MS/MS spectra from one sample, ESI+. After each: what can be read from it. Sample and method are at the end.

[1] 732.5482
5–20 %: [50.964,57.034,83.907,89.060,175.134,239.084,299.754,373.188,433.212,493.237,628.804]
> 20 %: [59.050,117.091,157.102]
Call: Likely PPG (12), CC(O)COC(C)COC(C)COC(C)COC(C)COC(C)COC(C)COC(C)COC(C)COC(C)COC(C)COC(C)CO (C36H74O13, [M+NH4]+). Retention time: 5.0 min.
Chance of each structure for C36H74O13 [M+NH4]+: PPG (12), CC(O)COC(C)COC(C)COC(C)COC(C)COC(C)COC(C)COC(C)COC(C)COC(C)COC(C)COC(C)CO, p=76%; something else, p=24%
Annotated peaks: 175.134 C9H19O3+; 157.102 C12H13+; 117.091 C6H13O2+; 89.060 C4H9O2+ (*COC(C)CO); 59.050 C3H7O+; 57.034 C3H5O+

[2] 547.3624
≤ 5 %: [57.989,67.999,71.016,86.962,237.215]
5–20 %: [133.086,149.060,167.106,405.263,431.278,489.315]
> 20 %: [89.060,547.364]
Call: Fragments with one fitting formula: 133.086 C6H13O3+, 89.060 C4H9O2+. Commonly read as 133.086 (polyethylene glycol unit), 89.060 (polyethylene glycol unit), though other structures fit. No confident formula. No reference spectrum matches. Retention time: 5.1 min.

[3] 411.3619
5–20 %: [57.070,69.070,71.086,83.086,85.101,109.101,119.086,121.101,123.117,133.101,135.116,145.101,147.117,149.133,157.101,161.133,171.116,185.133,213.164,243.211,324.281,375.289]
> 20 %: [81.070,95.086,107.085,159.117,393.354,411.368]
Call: Fragments with one fitting formula: 171.116 C13H15+, 161.133 C12H17+, 159.117 C12H15+, 157.101 C12H13+, 149.133 C11H17+, 147.117 C11H15+, 145.101 C11H13+, 135.116 C10H15+, 133.101 C10H13+, 123.117 C9H15+, 121.101 C9H13+, 119.086 C9H11+, 109.101 C8H13+, 107.085 C8H11+, 95.086 C7H11+, 85.101 C6H13+, 83.086 C6H11+, 81.070 C6H9+, 71.086 C5H11+, 69.070 C5H9+, 57.070 C4H9+. No confident formula. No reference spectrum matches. Retention time: 5.8 min.

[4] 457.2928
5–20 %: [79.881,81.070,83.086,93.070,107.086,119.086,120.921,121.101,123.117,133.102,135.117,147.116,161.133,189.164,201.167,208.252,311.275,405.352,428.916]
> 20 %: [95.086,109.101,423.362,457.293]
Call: Fragments with one fitting formula: 161.133 C12H17+, 147.116 C11H15+, 135.117 C10H15+, 123.117 C9H15+, 121.101 C9H13+, 119.086 C9H11+, 109.101 C8H13+, 107.086 C8H11+, 95.086 C7H11+, 93.070 C7H9+, 83.086 C6H11+, 81.070 C6H9+. No confident formula. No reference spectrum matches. Retention time: 7.3 min.

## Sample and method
Species: Homo sapiens
Mass spectrometer: Q Exactive
Time: day 13
Treatment: bacteriophage therapy with antibiotics
Method: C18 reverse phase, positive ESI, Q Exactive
Material: skin swab
Clinical group: Staphylococcus aureus device infection
Extract: ethanol-water (1:1)
Dataset: Bacteriophage
MassIVE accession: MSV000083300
